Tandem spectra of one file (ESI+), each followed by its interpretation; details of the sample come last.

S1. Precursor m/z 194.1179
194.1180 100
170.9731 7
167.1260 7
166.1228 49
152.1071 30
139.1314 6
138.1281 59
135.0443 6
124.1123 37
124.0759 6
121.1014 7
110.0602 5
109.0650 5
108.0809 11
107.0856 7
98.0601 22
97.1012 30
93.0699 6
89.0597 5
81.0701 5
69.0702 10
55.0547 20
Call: Ion formula probably C11H16NO2+. A better scan would help confirm this. RT 173 s.
Peak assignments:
55.0547 C4H7+ (C7H9NO2 lost)
69.0702 C5H9+ (C6H7NO2 lost)
81.0701 C6H9+ (C5H7NO2 lost)
93.0699 C7H9+ (C4H7NO2 lost)
97.1012 C7H13+ (C4H3NO2 lost)
98.0601 C5H8NO+ (C6H8O lost)
107.0856 C8H11+ (C3H5NO2 lost)
108.0809 C7H10N+ (C4H6O2 lost)
109.0650 C7H9O+ (C4H7NO lost)
110.0602 C6H8NO+ (C5H8O lost)
121.1014 C9H13+ (C2H3NO2 lost)
124.0759 C7H10NO+ (C4H6O lost)
124.1123 C8H14N+ (C3H2O2 lost)
135.0443 C8H7O2+ (C3H9N lost)
138.1281 C9H16N+ (C2O2 lost)
152.1071 C9H14NO+ (C2H2O lost)
166.1228 C10H16NO+ (CO lost)
194.1180 C11H16NO2+ (precursor)

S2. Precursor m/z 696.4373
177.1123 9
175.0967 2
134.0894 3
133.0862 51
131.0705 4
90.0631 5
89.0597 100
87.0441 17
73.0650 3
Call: [M+NH4]+ of C30H62O16, probably HO-PEG15-OH, OCCOCCOCCOCCOCCOCCOCCOCCOCCOCCOCCOCCOCCOCCOCCO. RT 175 s.
Peak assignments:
87.0441 C4H7O2+
89.0597 C4H9O2+
131.0705 C6H11O3+
133.0862 C6H13O3+
177.1123 C8H17O4+
Candidates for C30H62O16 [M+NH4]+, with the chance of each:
HO-PEG15-OH, OCCOCCOCCOCCOCCOCCOCCOCCOCCOCCOCCOCCOCCOCCOCCO: 0.89
something else: 0.11

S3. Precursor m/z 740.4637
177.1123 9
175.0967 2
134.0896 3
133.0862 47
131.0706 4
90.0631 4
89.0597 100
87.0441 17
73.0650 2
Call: [M+NH4]+ of C32H66O17, probably HO-PEG16-OH, OCCOCCOCCOCCOCCOCCOCCOCCOCCOCCOCCOCCOCCOCCOCCOCCO. RT 177 s.
Peak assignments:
87.0441 C4H7O2+
89.0597 C4H9O2+
133.0862 C6H13O3+
177.1123 C8H17O4+
Candidates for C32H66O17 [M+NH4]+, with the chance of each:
HO-PEG16-OH, OCCOCCOCCOCCOCCOCCOCCOCCOCCOCCOCCOCCOCCOCCOCCOCCO: 0.84
something else: 0.16

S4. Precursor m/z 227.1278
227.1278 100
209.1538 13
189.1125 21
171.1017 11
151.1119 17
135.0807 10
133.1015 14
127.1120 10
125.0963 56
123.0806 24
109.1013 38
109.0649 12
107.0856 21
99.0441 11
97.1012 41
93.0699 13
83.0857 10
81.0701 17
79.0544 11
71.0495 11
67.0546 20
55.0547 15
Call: Likely formula C12H18O4 ([M+H]+, ion C12H19O4+). RT 177 s.
Peak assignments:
55.0547 C4H7+ (C8H12O4 lost)
67.0546 C5H7+ (C7H12O4 lost)
71.0495 C4H7O+ (C8H12O3 lost)
79.0544 C6H7+ (C6H12O4 lost)
81.0701 C6H9+ (C6H10O4 lost)
83.0857 C6H11+ (C6H8O4 lost)
93.0699 C7H9+ (C5H10O4 lost)
97.1012 C7H13+ (C5H6O4 lost)
99.0441 C5H7O2+ (C7H12O2 lost)
107.0856 C8H11+ (C4H8O4 lost)
109.0649 C7H9O+ (C5H10O3 lost)
109.1013 C8H13+ (C4H6O4 lost)
123.0806 C8H11O+ (C4H8O3 lost)
125.0963 C8H13O+ (C4H6O3 lost)
127.1120 C8H15O+ (C4H4O3 lost)
133.1015 C10H13+ (C2H6O4 lost)
135.0807 C9H11O+ (C3H8O3 lost)
151.1119 C10H15O+ (C2H4O3 lost)
171.1017 C9H15O3+ (C3H4O lost)
189.1125 C9H17O4+ (C3H2 lost)
227.1278 C12H19O4+ (precursor)

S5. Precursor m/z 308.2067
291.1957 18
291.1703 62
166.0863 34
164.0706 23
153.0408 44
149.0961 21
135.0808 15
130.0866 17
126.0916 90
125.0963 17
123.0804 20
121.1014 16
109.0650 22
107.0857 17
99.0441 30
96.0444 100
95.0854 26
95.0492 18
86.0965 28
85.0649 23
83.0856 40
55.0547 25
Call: Ion formula probably C14H30NO6+. RT 177 s.
Peak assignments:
55.0547 C4H7+
83.0856 C6H11+
85.0649 C5H9O+
86.0965 C5H12N+
95.0492 C6H7O+
95.0854 C7H11+
96.0444 C5H6NO+
99.0441 C5H7O2+
107.0857 C8H11+
109.0650 C7H9O+ (C7H21NO5 lost)
121.1014 C9H13+ (C5H17NO6 lost)
123.0804 C8H11O+ (C6H19NO5 lost)
125.0963 C8H13O+ (C6H17NO5 lost)
126.0916 C7H12NO+ (C7H18O5 lost)
130.0866 C6H12NO2+ (C8H18O4 lost)
135.0808 C9H11O+ (C5H19NO5 lost)
149.0961 C10H13O+ (C4H17NO5 lost)
164.0706 C9H10NO2+ (C5H20O4 lost)
166.0863 C9H12NO2+ (C5H18O4 lost)

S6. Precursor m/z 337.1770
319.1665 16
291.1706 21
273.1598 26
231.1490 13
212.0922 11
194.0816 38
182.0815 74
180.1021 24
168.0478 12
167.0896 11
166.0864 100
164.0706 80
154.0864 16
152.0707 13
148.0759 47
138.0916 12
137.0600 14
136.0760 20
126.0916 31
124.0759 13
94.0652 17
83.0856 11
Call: Likely formula C17H24N2O5 ([M+H]+, ion C17H25N2O5+). RT 178 s.
Peak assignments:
83.0856 C6H11+
94.0652 C6H8N+
124.0759 C7H10NO+
126.0916 C7H12NO+
136.0760 C8H10NO+
137.0600 C8H9O2+
138.0916 C8H12NO+ (C9H13NO4 lost)
148.0759 C9H10NO+ (C8H15NO4 lost)
152.0707 C8H10NO2+ (C9H15NO3 lost)
154.0864 C8H12NO2+ (C9H13NO3 lost)
164.0706 C9H10NO2+ (C8H15NO3 lost)
166.0864 C9H12NO2+ (C8H13NO3 lost)
180.1021 C10H14NO2+ (C7H11NO3 lost)
182.0815 C9H12NO3+ (C8H13NO2 lost)
194.0816 C10H12NO3+ (C7H13NO2 lost)
212.0922 C10H14NO4+ (C7H11NO lost)
231.1490 C14H19N2O+ (C3H6O4 lost)
273.1598 C16H21N2O2+ (CH2O2 + H2O lost)
291.1706 C16H23N2O3+ (CH2O2 lost)
319.1665 C17H23N2O4+ (H2O lost)

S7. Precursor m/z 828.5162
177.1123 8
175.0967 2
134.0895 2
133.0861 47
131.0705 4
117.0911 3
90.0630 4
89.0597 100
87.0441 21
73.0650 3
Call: [M+NH4]+ of C36H74O19, probably OCCOCCOCCOCCOCCOCCOCCOCCOCCOCCOCCOCCOCCOCCOCCOCCOCCOCCO. Likely class: Organooxygen compounds. RT 181 s.
Peak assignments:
87.0441 C4H7O2+
89.0597 C4H9O2+
133.0861 C6H13O3+
177.1123 C8H17O4+
Candidates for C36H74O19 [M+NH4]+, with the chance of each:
OCCOCCOCCOCCOCCOCCOCCOCCOCCOCCOCCOCCOCCOCCOCCOCCOCCOCCO: 0.70
something else: 0.30

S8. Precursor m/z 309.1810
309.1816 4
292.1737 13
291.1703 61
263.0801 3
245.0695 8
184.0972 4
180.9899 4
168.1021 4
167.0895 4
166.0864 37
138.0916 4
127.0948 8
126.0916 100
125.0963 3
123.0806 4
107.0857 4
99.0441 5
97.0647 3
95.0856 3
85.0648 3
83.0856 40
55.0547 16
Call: Ion formula probably C16H25N2O4+. A better scan would help confirm this. RT 182 s.
Peak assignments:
55.0547 C4H7+
83.0856 C6H11+
99.0441 C5H7O2+
126.0916 C7H12NO+ (C9H13NO3 lost)
166.0864 C9H12NO2+ (C7H13NO2 lost)
168.1021 C9H14NO2+ (C7H11NO2 lost)
184.0972 C9H14NO3+ (C7H11NO lost)
291.1703 C16H23N2O3+ (H2O lost)
309.1816 C16H25N2O4+ (precursor)

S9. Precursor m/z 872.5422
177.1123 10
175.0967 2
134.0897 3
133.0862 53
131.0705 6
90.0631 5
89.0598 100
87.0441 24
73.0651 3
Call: [M+NH4]+ of C38H78O20, probably OCCOCCOCCOCCOCCOCCOCCOCCOCCOCCOCCOCCOCCOCCOCCOCCOCCOCCOCCO. Likely class: Organooxygen compounds. RT 184 s.
Peak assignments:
87.0441 C4H7O2+
89.0598 C4H9O2+
131.0705 C6H11O3+
133.0862 C6H13O3+
177.1123 C8H17O4+
Candidates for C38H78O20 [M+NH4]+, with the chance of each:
OCCOCCOCCOCCOCCOCCOCCOCCOCCOCCOCCOCCOCCOCCOCCOCCOCCOCCOCCO: 0.73
something else: 0.27

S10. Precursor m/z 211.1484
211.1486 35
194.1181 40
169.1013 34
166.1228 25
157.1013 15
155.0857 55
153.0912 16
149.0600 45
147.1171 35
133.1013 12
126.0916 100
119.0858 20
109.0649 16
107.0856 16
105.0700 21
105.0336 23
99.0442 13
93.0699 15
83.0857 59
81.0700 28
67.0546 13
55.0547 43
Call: Ion formula probably C16H19+. A better scan would help confirm this. RT 185 s.
Peak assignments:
55.0547 C4H7+ (C12H12 lost)
67.0546 C5H7+ (C11H12 lost)
81.0700 C6H9+ (C10H10 lost)
83.0857 C6H11+ (C10H8 lost)
93.0699 C7H9+ (C9H10 lost)
105.0700 C8H9+ (C8H10 lost)
107.0856 C8H11+ (C8H8 lost)
119.0858 C9H11+ (C7H8 lost)
133.1013 C10H13+ (C6H6 lost)
147.1171 C11H15+ (C5H4 lost)
155.0857 C12H11+ (C4H8 lost)
157.1013 C12H13+ (C4H6 lost)
169.1013 C13H13+ (C3H6 lost)
211.1486 C16H19+ (precursor)

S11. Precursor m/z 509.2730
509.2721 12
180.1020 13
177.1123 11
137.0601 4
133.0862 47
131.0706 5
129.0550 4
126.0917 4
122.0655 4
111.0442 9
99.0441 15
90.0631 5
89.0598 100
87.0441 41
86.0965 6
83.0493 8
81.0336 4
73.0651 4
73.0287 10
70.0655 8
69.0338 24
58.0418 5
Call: Ion formula probably C25H42NaO9+. This ion alone may not settle the call. RT 185 s.
Peak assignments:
69.0338 C4H5O+
73.0287 C3H5O2+
83.0493 C5H7O+
87.0441 C4H7O2+
89.0598 C4H9O2+
99.0441 C5H7O2+
111.0442 C6H7O2+
129.0550 C6H9O3+
131.0706 C6H11O3+
133.0862 C6H13O3+
177.1123 C8H17O4+
509.2721 C25H42NaO9+ (precursor)

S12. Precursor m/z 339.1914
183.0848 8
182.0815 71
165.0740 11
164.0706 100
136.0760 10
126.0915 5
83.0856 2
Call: Ion formula probably C17H27N2O5+. This ion alone may not settle the call. RT 185 s.
Peak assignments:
126.0915 C7H12NO+
136.0760 C8H10NO+
164.0706 C9H10NO2+ (C8H17NO3 lost)
182.0815 C9H12NO3+ (C8H15NO2 lost)

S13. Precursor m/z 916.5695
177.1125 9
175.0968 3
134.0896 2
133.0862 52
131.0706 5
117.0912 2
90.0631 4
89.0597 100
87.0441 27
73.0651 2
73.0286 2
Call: [M+NH4]+ of C40H82O21, probably OCCOCCOCCOCCOCCOCCOCCOCCOCCOCCOCCOCCOCCOCCOCCOCCOCCOCCOCCOCCO. RT 186 s.
Peak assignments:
87.0441 C4H7O2+
89.0597 C4H9O2+
131.0706 C6H11O3+
133.0862 C6H13O3+
177.1125 C8H17O4+
Candidates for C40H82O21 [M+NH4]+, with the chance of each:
OCCOCCOCCOCCOCCOCCOCCOCCOCCOCCOCCOCCOCCOCCOCCOCCOCCOCCOCCOCCO: 0.77
something else: 0.23

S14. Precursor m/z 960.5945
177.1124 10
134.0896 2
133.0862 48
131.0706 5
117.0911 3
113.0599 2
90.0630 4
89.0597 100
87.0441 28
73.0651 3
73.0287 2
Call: [M+NH4]+ of C42H86O22, probably OCCOCCOCCOCCOCCOCCOCCOCCOCCOCCOCCOCCOCCOCCOCCOCCOCCOCCOCCOCCOCCO. Likely class: Organooxygen compounds. RT 187 s.
Peak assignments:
87.0441 C4H7O2+
89.0597 C4H9O2+
131.0706 C6H11O3+
133.0862 C6H13O3+
177.1124 C8H17O4+
Candidates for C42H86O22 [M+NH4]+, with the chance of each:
OCCOCCOCCOCCOCCOCCOCCOCCOCCOCCOCCOCCOCCOCCOCCOCCOCCOCCOCCOCCOCCO: 0.77
something else: 0.23

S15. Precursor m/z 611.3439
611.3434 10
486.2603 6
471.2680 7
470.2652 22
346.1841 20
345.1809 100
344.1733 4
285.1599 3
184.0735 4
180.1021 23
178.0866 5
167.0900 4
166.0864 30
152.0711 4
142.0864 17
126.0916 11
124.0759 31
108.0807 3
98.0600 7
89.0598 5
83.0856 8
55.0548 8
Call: Likely formula C33H46N4O7 ([M+H]+, ion C33H47N4O7+). RT 188 s.
Peak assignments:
55.0548 C4H7+
83.0856 C6H11+
98.0600 C5H8NO+
124.0759 C7H10NO+
126.0916 C7H12NO+
142.0864 C7H12NO2+
152.0711 C8H10NO2+
166.0864 C9H12NO2+
178.0866 C10H12NO2+
180.1021 C10H14NO2+
345.1809 C19H25N2O4+
470.2652 C26H36N3O5+ (C7H11NO2 lost)
486.2603 C26H36N3O6+ (C7H11NO lost)
611.3434 C33H47N4O7+ (precursor)
Candidates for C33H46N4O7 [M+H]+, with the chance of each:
CCC1C(C=C2NC(Cc3[nH]c(CC4NC(=O)C(C(C)O)=C4C)c(C)c3CCC(=O)O)=C(CCC(=O)O)C2C)NC(=O)C1C: 0.09
CCC1C(CC2=NC(Cc3[nH]c(CC4NC(=O)C(CCO)=C4C)c(C)c3CCC(=O)O)C(CCC(=O)O)=C2C)NC(=O)C1C (in silico): 0.07
CCC1=C(C)C(Cc2[nH]c(Cc3[nH]c(CC4NC(=O)C(C)C4CCO)c(C)c3CCC(=O)O)c(CCC(=O)O)c2C)NC1=O (in silico): 0.04
something else: 0.80

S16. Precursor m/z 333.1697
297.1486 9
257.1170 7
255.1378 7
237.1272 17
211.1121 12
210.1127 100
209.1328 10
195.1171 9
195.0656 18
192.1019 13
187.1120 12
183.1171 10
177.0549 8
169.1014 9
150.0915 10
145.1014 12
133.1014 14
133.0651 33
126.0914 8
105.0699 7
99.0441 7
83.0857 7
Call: Ion formula probably C19H25O5+. RT 189 s.
Peak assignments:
83.0857 C6H11+
99.0441 C5H7O2+
105.0699 C8H9+
133.0651 C9H9O+
133.1014 C10H13+
145.1014 C11H13+ (C8H12O5 lost)
169.1014 C13H13+ (C6H12O5 lost)
177.0549 C10H9O3+ (C9H16O2 lost)
183.1171 C14H15+ (C5H10O5 lost)
187.1120 C13H15O+ (C6H10O4 lost)
195.0656 C10H11O4+ (C9H14O lost)
195.1171 C15H15+ (C4H10O5 lost)
209.1328 C16H17+ (C3H8O5 lost)
211.1121 C15H15O+ (C4H10O4 lost)
237.1272 C17H17O+ (C2H8O4 lost)
255.1378 C17H19O2+ (C2H6O3 lost)
257.1170 C16H17O3+ (C3H8O2 lost)
297.1486 C19H21O3+ (2 H2O lost)

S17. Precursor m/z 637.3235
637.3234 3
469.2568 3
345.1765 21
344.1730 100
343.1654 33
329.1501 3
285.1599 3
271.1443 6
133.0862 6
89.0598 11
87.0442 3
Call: Ion formula probably C34H45N4O8+. This ion alone may not settle the call. RT 191 s.
Peak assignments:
271.1443 C16H19N2O2+
343.1654 C19H23N2O4+
344.1730 C19H24N2O4+•
637.3234 C34H45N4O8+ (precursor)

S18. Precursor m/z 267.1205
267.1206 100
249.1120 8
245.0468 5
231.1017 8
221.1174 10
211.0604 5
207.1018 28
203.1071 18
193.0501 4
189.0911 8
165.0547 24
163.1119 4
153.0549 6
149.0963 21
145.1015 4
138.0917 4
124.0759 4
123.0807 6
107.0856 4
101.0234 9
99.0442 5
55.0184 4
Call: Likely formula C12H20O5 ([M+Na]+, ion C12H20NaO5+). A better scan would help confirm this. RT 196 s.
Peak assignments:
55.0184 C3H3O+
99.0442 C5H7O2+ (C7H13NaO3 lost)
101.0234 C4H5O3+ (C8H15NaO2 lost)
107.0856 C8H11+ (C4H9NaO5 lost)
123.0807 C8H11O+ (C4H9NaO4 lost)
145.1015 C11H13+ (CH7NaO5 lost)
149.0963 C10H13O+ (C2H7NaO4 lost)
153.0549 C8H9O3+ (C4H11NaO2 lost)
163.1119 C11H15O+ (CH5NaO4 lost)
165.0547 C9H9O3+ (C3H11NaO2 lost)
189.0911 C12H13O2+ (H7NaO3 lost)
207.1018 C12H15O3+ (H5NaO2 lost)
267.1206 C12H20NaO5+ (precursor)

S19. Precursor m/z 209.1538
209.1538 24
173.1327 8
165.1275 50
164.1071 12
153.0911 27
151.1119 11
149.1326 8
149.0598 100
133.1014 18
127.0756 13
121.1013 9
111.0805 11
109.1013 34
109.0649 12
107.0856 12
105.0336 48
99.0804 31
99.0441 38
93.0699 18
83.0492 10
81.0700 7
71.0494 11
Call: Likely formula C13H20O2 ([M+H]+, ion C13H21O2+). RT 201 s.
Peak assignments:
71.0494 C4H7O+ (C9H14O lost)
81.0700 C6H9+ (C7H12O2 lost)
83.0492 C5H7O+ (C8H14O lost)
93.0699 C7H9+ (C6H12O2 lost)
99.0441 C5H7O2+ (C8H14 lost)
99.0804 C6H11O+ (C7H10O lost)
105.0336 C7H5O+ (C6H16O lost)
107.0856 C8H11+ (C5H10O2 lost)
109.0649 C7H9O+ (C6H12O lost)
109.1013 C8H13+ (C5H8O2 lost)
111.0805 C7H11O+ (C6H10O lost)
121.1013 C9H13+ (C4H8O2 lost)
127.0756 C7H11O2+ (C6H10 lost)
133.1014 C10H13+ (C3H8O2 lost)
149.1326 C11H17+ (C2H4O2 lost)
151.1119 C10H15O+ (C3H6O lost)
153.0911 C9H13O2+ (C4H8 lost)
165.1275 C11H17O+ (C2H4O lost)
173.1327 C13H17+ (2 H2O lost)
209.1538 C13H21O2+ (precursor)

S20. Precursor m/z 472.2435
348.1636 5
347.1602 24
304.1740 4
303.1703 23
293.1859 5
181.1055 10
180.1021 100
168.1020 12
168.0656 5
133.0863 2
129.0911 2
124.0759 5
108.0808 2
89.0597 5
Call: Ion formula probably C25H34N3O6+. RT 206 s.
Peak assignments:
124.0759 C7H10NO+
168.0656 C8H10NO3+
168.1020 C9H14NO2+
180.1021 C10H14NO2+
293.1859 C16H25N2O3+ (C9H9NO3 lost)
303.1703 C17H23N2O3+ (C8H11NO3 lost)
347.1602 C18H23N2O5+ (C7H11NO lost)

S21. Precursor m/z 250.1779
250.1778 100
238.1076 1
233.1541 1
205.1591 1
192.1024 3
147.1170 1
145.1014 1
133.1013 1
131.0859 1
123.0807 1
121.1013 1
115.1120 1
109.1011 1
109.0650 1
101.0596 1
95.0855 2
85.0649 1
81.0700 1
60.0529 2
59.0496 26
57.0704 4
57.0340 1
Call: Fragments with one fitting formula: 95.0855 C7H11+, 85.0649 C5H9O+, 81.0700 C6H9+, 59.0496 C3H7O+, 57.0704 C4H9+. No formula scored well. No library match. RT 246 s.

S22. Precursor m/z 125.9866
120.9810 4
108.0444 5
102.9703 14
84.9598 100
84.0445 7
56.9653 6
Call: Reads as calcium adduct ion (CaC3H4NO2+). RT 247 s.
